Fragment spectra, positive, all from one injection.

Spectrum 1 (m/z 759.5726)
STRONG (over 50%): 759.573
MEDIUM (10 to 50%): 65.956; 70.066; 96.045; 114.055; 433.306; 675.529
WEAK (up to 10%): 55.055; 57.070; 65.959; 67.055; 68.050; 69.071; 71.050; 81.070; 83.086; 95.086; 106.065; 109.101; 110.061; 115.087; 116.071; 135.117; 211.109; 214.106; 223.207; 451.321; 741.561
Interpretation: No formula scored well. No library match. Retention time: 357 s.

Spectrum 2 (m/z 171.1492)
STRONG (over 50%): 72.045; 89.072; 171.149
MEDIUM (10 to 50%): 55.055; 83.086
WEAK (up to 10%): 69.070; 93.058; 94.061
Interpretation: No formula scored well. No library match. Retention time: 357 s.

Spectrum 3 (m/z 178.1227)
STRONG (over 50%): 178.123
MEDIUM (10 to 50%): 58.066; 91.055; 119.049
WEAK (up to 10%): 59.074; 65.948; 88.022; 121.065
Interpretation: No formula scored well. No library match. Retention time: 357 s.

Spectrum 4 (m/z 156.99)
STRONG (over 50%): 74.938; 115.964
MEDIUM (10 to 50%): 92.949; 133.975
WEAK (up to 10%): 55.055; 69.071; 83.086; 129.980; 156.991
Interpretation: Reads as inorganic or metal-containing ion. Confidence 0.80. Retention time: 357 s.

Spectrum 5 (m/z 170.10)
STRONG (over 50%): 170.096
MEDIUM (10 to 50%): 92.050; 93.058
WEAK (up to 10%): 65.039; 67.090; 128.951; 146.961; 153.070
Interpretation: No formula scored well. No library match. Retention time: 358 s.

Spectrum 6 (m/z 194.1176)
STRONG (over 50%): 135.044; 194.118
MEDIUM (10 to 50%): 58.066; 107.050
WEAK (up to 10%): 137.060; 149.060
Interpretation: No formula scored well. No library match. Retention time: 358 s.

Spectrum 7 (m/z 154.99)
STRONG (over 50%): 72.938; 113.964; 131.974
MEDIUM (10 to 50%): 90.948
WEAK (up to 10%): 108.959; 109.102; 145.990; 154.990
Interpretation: Reads as inorganic or metal-containing ion. Confidence 0.80. Retention time: 359 s.

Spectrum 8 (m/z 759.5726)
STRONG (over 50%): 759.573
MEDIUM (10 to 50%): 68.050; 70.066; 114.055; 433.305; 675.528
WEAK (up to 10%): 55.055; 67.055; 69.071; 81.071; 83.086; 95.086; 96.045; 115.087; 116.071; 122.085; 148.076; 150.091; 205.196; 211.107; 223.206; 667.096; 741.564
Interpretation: No formula scored well. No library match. Retention time: 359 s.

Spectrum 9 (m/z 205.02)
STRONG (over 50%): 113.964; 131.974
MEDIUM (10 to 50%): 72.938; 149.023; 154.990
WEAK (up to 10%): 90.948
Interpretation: Reads as inorganic or metal-containing ion. Confidence 0.80. Retention time: 359 s.

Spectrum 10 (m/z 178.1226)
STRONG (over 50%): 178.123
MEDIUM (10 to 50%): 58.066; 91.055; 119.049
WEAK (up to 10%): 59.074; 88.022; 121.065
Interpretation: No formula scored well. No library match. Retention time: 359 s.

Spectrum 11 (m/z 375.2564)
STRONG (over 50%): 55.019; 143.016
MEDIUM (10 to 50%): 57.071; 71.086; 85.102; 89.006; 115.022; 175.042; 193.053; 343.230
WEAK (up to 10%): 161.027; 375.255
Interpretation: No formula scored well. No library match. Retention time: 360 s.

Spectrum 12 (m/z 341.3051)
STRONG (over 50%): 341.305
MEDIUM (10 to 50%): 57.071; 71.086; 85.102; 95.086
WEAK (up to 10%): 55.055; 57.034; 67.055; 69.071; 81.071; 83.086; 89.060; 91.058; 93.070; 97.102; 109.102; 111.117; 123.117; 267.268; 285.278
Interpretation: No formula scored well. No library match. Retention time: 361 s.

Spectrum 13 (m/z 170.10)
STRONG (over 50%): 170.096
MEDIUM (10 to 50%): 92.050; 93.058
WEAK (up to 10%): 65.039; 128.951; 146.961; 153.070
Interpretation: No formula scored well. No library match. Retention time: 361 s.

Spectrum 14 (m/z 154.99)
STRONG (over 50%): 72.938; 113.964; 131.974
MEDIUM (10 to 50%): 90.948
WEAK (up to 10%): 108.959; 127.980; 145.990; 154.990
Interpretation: Reads as inorganic or metal-containing ion. Confidence 0.80. Retention time: 361 s.

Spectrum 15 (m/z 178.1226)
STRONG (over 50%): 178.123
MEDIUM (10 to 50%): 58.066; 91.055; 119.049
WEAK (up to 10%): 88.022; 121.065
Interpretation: No formula scored well. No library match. Retention time: 362 s.

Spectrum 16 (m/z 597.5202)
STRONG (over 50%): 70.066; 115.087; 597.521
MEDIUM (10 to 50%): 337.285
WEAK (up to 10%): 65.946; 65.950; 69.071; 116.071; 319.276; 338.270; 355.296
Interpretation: No formula scored well. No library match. Retention time: 362 s.

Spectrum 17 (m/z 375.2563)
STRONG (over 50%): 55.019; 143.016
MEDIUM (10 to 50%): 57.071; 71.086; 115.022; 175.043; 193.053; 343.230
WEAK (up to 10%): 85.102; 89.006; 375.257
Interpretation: No formula scored well. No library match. Retention time: 362 s.

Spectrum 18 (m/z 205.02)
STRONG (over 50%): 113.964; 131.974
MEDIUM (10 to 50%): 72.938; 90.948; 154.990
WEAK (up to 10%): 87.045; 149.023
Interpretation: Reads as inorganic or metal-containing ion. Confidence 0.80. Retention time: 362 s.

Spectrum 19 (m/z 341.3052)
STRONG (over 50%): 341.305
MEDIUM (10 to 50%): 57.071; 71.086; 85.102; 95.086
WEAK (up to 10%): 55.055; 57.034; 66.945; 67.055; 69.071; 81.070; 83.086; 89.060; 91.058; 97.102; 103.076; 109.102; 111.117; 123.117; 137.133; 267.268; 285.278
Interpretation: No formula scored well. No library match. Retention time: 363 s.

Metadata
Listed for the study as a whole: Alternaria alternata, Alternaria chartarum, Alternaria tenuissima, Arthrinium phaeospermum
Instrument: Q Exactive Plus
Preparation in this study: Fungal cultures extracted; UHPLC-HRMS with data-dependent MS2 on a Q Exactive Plus, C18 column.
Method: UHPLC-HRMS ddMS2 C18 Q Exactive Plus
Dataset: environmental fungi dataset 01
